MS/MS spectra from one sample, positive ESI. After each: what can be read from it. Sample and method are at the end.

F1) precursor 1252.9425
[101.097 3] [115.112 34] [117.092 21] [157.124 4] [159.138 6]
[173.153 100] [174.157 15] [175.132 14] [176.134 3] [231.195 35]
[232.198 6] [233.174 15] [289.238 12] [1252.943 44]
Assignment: Fragments with one fitting formula: 117.092 C6H13O2+, 115.112 C7H15O+. No formula scored well. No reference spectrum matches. RT 8.7 min.

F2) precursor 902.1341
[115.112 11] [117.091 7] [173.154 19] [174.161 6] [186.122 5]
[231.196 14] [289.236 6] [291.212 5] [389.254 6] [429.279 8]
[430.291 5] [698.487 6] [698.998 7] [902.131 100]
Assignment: No formula scored well. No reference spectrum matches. RT 9.0 min.

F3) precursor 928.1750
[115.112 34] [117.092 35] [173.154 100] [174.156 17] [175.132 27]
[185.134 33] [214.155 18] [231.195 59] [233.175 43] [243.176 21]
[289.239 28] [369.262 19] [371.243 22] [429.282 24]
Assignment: Fragments with one fitting formula: 117.092 C6H13O2+, 115.112 C7H15O+. No formula scored well. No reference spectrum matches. RT 9.2 min.

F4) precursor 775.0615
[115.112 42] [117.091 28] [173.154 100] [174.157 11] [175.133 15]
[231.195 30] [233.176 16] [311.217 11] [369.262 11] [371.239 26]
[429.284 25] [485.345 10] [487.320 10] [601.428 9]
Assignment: Fragments with one fitting formula: 117.091 C6H13O2+, 115.112 C7H15O+. No formula scored well. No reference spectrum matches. RT 9.5 min.

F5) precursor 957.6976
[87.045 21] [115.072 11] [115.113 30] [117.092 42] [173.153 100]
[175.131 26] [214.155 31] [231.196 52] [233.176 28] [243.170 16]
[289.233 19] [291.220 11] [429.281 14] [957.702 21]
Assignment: [M+K]+ of C52H102O12; a weak lead is CCCCCCCCCCCCCCCCCC(=O)OCCOCCOCCOCCOCCOCCOCCOCCOCCOC(=O)CCCCCCCCCCCCCCC or something close to it. Another ion of the same compound would help confirm this. RT 9.5 min.
Peak assignments: m/z 115.113 C7H15O+; m/z 117.092 C6H13O2+; m/z 231.196 C13H27O3+; m/z 233.176 C12H25O4+; m/z 957.702 C52H102KO12+ (precursor)

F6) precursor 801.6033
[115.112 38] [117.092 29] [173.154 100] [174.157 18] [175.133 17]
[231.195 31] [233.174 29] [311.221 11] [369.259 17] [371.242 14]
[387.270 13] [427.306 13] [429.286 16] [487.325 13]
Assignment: Fragments with one fitting formula: 117.092 C6H13O2+, 115.112 C7H15O+. No formula scored well. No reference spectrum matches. RT 9.7 min.

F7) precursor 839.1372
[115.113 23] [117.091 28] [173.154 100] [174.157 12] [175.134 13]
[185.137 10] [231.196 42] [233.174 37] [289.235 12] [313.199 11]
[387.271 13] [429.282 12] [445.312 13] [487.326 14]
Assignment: Fragments with one fitting formula: 117.091 C6H13O2+. No formula scored well. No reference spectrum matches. RT 9.8 min.

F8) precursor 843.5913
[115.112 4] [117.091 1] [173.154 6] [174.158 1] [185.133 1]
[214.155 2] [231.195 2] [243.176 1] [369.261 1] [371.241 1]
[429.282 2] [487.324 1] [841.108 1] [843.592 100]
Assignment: Fragments with one fitting formula: 117.091 C6H13O2+, 115.112 C7H15O+. No formula scored well. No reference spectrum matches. RT 9.9 min.

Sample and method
Species: Homo sapiens
Instrument: maXis
Method: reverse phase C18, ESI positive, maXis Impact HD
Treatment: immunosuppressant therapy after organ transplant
Time: lab visit
Material: axilla skin swab
Extract: methanol 100%
Clinical group: transplant recipients, chronic illness
Side: Right
Project: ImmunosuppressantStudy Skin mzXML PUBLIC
